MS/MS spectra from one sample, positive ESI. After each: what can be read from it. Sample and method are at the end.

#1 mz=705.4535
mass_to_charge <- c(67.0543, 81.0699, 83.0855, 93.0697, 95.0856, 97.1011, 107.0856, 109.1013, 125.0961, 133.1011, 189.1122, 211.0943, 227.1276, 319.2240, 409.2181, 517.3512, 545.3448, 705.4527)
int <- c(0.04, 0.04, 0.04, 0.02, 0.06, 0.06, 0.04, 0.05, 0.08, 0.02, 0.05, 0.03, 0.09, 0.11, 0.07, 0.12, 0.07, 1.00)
Ion formula probably C38H66NaO10+. (p = 0.59). RT = 481 s.
Peaks:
- 705.4527 C38H66NaO10+ (precursor)
- 545.3448 C30H50NaO7+
- 409.2181 C20H34NaO7+
- 319.2240 C18H32NaO3+
- 227.1276 C12H19O4+
- 211.0943 C9H16NaO4+
- 189.1122 C9H17O4+
- 133.1011 C10H13+
- 109.1013 C8H13+
- 107.0856 C8H11+
- 97.1011 C7H13+
- 95.0856 C7H11+
- 93.0697 C7H9+
- 83.0855 C6H11+
- 81.0699 C6H9+
- 67.0543 C5H7+

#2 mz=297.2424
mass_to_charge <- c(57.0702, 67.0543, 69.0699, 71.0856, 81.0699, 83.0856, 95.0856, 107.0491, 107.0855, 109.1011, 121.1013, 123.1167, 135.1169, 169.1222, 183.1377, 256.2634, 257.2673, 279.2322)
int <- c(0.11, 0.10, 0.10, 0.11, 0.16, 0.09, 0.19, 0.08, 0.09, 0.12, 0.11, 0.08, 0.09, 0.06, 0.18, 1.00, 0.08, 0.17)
Ion formula C18H33O3+; adduct and structure open. (p = 1.00). RT = 481 s.
Peaks:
- 279.2322 C18H31O2+ (H2O lost)
- 183.1377 C11H19O2+
- 169.1222 C10H17O2+
- 135.1169 C10H15+
- 123.1167 C9H15+
- 109.1011 C8H13+
- 107.0855 C8H11+
- 107.0491 C7H7O+
- 95.0856 C7H11+
- 83.0856 C6H11+
- 81.0699 C6H9+
- 71.0856 C5H11+
- 69.0699 C5H9+
- 67.0543 C5H7+
- 57.0702 C4H9+

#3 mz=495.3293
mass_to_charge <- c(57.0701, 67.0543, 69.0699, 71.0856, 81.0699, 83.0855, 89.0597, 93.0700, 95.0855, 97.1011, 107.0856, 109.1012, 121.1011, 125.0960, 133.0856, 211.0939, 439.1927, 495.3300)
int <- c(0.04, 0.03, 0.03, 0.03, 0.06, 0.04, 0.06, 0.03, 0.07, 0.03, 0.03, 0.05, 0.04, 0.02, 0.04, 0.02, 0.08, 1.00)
Ion C26H48NaO7+, likely [M+Na]+ of C26H48O7; structure open. This scan alone may not settle the call. (p = 0.85). RT = 482 s.
Peaks:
- 495.3300 C26H48NaO7+ (precursor)
- 211.0939 C9H16NaO4+
- 109.1012 C8H13+
- 107.0856 C8H11+
- 97.1011 C7H13+
- 95.0855 C7H11+
- 93.0700 C7H9+
- 83.0855 C6H11+
- 81.0699 C6H9+
- 71.0856 C5H11+
- 69.0699 C5H9+
- 67.0543 C5H7+
- 57.0701 C4H9+

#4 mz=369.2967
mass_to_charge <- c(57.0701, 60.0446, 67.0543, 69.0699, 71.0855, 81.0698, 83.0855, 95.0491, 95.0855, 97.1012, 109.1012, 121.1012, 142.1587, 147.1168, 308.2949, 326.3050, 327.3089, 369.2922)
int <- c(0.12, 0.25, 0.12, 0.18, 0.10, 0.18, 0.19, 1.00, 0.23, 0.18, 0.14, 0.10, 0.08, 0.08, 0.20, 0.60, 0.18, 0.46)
Ion C20H42NaO4+, likely [M+Na]+ of C20H42O4; structure open. This ion alone may not settle the call. (p = 0.78). RT = 483 s.
Peaks:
- 147.1168 C11H15+
- 109.1012 C8H13+
- 97.1012 C7H13+
- 95.0855 C7H11+
- 95.0491 C6H7O+
- 83.0855 C6H11+
- 81.0698 C6H9+
- 71.0855 C5H11+
- 69.0699 C5H9+
- 67.0543 C5H7+
- 57.0701 C4H9+

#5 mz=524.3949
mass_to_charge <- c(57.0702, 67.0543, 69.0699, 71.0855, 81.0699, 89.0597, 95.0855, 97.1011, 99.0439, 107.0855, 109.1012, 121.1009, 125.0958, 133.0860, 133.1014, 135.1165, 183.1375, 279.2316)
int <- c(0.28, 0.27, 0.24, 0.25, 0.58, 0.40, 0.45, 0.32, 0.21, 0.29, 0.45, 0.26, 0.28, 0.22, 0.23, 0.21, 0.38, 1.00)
Ion C30H54NO6+, likely [M+NH4]+ of C30H50O6; structure open. This ion alone may not settle the call. (p = 0.74). RT = 483 s.
Peaks:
- 279.2316 C18H31O2+
- 183.1375 C11H19O2+
- 135.1165 C10H15+
- 133.1014 C10H13+
- 109.1012 C8H13+
- 107.0855 C8H11+
- 99.0439 C5H7O2+
- 97.1011 C7H13+
- 95.0855 C7H11+
- 81.0699 C6H9+
- 71.0855 C5H11+
- 69.0699 C5H9+
- 67.0543 C5H7+
- 57.0702 C4H9+

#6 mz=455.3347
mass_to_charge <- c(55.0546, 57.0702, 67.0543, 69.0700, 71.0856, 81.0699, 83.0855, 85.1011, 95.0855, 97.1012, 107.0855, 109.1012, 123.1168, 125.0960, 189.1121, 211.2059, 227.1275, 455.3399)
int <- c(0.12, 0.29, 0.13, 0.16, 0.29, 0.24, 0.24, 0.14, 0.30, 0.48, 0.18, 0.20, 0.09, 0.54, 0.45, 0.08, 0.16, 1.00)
Low-mass fragments fit 123.1168 C9H15+, 109.1012 C8H13+, 107.0855 C8H11+, 97.1012 C7H13+, 95.0855 C7H11+, 85.1011 C6H13+, 83.0855 C6H11+, 81.0699 C6H9+, 71.0856 C5H11+, 69.0700 C5H9+, 67.0543 C5H7+, 57.0702 C4H9+, 55.0546 C4H7+. No confident formula. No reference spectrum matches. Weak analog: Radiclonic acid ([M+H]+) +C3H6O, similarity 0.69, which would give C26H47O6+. RT = 483 s

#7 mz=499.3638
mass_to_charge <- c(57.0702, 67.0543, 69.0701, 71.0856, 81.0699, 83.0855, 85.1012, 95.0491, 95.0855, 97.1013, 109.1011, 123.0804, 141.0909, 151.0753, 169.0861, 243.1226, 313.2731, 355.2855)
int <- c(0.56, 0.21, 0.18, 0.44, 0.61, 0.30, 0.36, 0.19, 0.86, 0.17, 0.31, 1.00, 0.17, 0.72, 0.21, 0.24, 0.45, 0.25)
Low-mass fragments fit 169.0861 C9H13O3+, 151.0753 C9H11O2+, 141.0909 C8H13O2+, 123.0804 C8H11O+, 109.1011 C8H13+, 97.1013 C7H13+, 95.0855 C7H11+, 95.0491 C6H7O+, 85.1012 C6H13+, 83.0855 C6H11+, 81.0699 C6H9+, 71.0856 C5H11+, 69.0701 C5H9+, 67.0543 C5H7+, 57.0702 C4H9+. Tentative formulas, best first: C28H51O7+, score 0.48; C29H47N4O3+, score 0.14. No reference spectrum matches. RT = 483 s

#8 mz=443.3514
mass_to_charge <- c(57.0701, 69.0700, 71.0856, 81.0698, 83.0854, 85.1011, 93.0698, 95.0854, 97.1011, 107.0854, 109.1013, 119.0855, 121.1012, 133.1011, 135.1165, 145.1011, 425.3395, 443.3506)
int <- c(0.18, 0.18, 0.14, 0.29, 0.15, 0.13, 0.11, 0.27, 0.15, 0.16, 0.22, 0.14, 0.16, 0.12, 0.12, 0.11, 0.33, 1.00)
Ion C29H47O3+, likely [M+H]+ of C29H46O3; structure open. (p = 0.81). RT = 484 s.
Peaks:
- 443.3506 C29H47O3+ (precursor)
- 145.1011 C11H13+
- 135.1165 C10H15+
- 133.1011 C10H13+
- 119.0855 C9H11+
- 109.1013 C8H13+
- 107.0854 C8H11+
- 97.1011 C7H13+
- 95.0854 C7H11+
- 93.0698 C7H9+
- 85.1011 C6H13+
- 83.0854 C6H11+
- 81.0698 C6H9+
- 71.0856 C5H11+
- 69.0700 C5H9+
- 57.0701 C4H9+

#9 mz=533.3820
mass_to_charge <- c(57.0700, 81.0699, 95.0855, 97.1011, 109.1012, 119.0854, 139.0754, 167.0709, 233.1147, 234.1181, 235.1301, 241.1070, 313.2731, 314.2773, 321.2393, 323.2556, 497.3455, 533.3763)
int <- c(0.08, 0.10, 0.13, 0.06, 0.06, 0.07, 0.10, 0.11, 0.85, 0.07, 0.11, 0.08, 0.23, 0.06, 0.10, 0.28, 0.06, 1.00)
Low-mass fragments fit 139.0754 C8H11O2+, 119.0854 C9H11+, 109.1012 C8H13+, 97.1011 C7H13+, 95.0855 C7H11+, 81.0699 C6H9+, 57.0700 C4H9+. No confident formula. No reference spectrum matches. RT = 484 s

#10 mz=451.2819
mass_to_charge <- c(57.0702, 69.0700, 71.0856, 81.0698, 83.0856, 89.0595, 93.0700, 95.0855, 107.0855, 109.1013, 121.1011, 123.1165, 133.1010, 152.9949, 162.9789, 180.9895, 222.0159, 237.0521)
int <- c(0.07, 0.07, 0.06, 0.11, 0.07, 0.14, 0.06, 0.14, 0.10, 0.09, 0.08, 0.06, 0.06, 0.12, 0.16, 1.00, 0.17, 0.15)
Low-mass fragments fit 133.1010 C10H13+, 123.1165 C9H15+, 109.1013 C8H13+, 107.0855 C8H11+, 95.0855 C7H11+, 93.0700 C7H9+, 89.0595 C4H9O2+, 83.0856 C6H11+, 81.0698 C6H9+, 71.0856 C5H11+, 69.0700 C5H9+, 57.0702 C4H9+. Tentative formulas, best first: C22H44O7P+, score 0.44. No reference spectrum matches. RT = 484 s

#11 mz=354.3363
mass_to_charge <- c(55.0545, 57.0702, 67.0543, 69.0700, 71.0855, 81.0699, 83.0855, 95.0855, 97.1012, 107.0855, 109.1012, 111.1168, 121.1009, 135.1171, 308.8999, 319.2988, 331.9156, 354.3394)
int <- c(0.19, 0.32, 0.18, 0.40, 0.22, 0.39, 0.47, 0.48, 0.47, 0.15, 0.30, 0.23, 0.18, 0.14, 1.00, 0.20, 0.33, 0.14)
Ion formula C22H44NO2+; adduct and structure open. (p = 1.00). RT = 485 s.
Peaks:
- 354.3394 C22H44NO2+ (precursor)
- 319.2988 C22H39O+ (H2O + NH3 lost)
- 135.1171 C10H15+
- 111.1168 C8H15+
- 109.1012 C8H13+
- 107.0855 C8H11+
- 97.1012 C7H13+
- 95.0855 C7H11+
- 83.0855 C6H11+
- 81.0699 C6H9+
- 71.0855 C5H11+
- 69.0700 C5H9+
- 67.0543 C5H7+
- 57.0702 C4H9+
- 55.0545 C4H7+

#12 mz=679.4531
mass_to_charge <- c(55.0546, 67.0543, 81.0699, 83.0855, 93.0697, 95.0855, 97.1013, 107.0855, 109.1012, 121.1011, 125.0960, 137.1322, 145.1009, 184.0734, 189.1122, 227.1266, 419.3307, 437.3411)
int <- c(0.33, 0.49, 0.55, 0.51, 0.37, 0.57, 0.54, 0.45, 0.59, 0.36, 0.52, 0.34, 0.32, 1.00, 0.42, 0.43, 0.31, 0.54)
Low-mass fragments fit 145.1009 C11H13+, 137.1322 C10H17+, 109.1012 C8H13+, 107.0855 C8H11+, 97.1013 C7H13+, 95.0855 C7H11+, 93.0697 C7H9+, 83.0855 C6H11+, 81.0699 C6H9+, 67.0543 C5H7+, 55.0546 C4H7+. No confident formula. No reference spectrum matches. RT = 485 s

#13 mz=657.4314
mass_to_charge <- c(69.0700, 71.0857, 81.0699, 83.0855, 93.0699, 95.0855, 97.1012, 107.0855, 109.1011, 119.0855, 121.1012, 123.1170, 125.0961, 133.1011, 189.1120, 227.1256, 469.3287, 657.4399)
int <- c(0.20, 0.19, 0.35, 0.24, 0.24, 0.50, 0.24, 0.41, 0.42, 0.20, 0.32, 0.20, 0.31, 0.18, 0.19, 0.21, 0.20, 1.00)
Low-mass fragments fit 133.1011 C10H13+, 123.1170 C9H15+, 119.0855 C9H11+, 109.1011 C8H13+, 107.0855 C8H11+, 97.1012 C7H13+, 95.0855 C7H11+, 93.0699 C7H9+, 83.0855 C6H11+, 81.0699 C6H9+, 71.0857 C5H11+, 69.0700 C5H9+. Tentative formulas, best first: C34H61N2O10+, score 0.50; C37H62NaO8+, score 0.14. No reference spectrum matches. RT = 485 s

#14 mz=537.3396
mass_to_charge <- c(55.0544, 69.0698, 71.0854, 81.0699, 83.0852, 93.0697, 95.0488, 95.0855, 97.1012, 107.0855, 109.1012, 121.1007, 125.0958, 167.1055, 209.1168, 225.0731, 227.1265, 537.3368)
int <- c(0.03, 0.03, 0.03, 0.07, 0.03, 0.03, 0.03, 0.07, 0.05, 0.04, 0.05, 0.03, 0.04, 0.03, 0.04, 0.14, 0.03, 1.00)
Low-mass fragments fit 109.1012 C8H13+, 107.0855 C8H11+, 97.1012 C7H13+, 95.0855 C7H11+, 95.0488 C6H7O+, 93.0697 C7H9+, 83.0852 C6H11+, 81.0699 C6H9+, 71.0854 C5H11+, 69.0698 C5H9+, 55.0544 C4H7+. No confident formula. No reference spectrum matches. RT = 486 s

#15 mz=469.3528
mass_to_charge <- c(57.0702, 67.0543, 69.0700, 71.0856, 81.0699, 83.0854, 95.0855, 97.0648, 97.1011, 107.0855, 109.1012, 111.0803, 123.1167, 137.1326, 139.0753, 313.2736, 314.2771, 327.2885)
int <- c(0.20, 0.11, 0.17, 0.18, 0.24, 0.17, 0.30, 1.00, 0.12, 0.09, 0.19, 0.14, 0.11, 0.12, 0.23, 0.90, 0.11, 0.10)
Ion formula probably C27H49O6+. This scan alone may not settle the call. (p = 0.59). RT = 486 s.
Peaks:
- 327.2885 C20H39O3+
- 313.2736 C19H37O3+
- 139.0753 C8H11O2+
- 137.1326 C10H17+
- 123.1167 C9H15+
- 111.0803 C7H11O+
- 109.1012 C8H13+
- 107.0855 C8H11+
- 97.1011 C7H13+
- 97.0648 C6H9O+
- 95.0855 C7H11+
- 83.0854 C6H11+
- 81.0699 C6H9+
- 71.0856 C5H11+
- 69.0700 C5H9+
- 67.0543 C5H7+
- 57.0702 C4H9+

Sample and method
Source given for the study: built environment
Instrument: Q Exactive
Preparation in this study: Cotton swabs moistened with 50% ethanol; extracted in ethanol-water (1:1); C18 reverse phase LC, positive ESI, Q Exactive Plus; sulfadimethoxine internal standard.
Extract: 50% ethanol
Method: C18 positive ESI Q Exactive Plus
Title: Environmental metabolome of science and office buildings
